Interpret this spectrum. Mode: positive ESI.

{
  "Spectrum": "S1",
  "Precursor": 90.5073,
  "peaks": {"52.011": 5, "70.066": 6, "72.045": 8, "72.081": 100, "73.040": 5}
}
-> Unknown. tR 9.4 min.

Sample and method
Instrument: Q Exactive Plus
Study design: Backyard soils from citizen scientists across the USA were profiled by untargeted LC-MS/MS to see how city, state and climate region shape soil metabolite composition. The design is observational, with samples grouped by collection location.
Setting: city: Oklahoma City
Extract: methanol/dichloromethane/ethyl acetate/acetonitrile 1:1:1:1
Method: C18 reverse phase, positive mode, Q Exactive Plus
Material: backyard soil
State: OK
Study: Universtiy of Oklahoma USA soils 2019
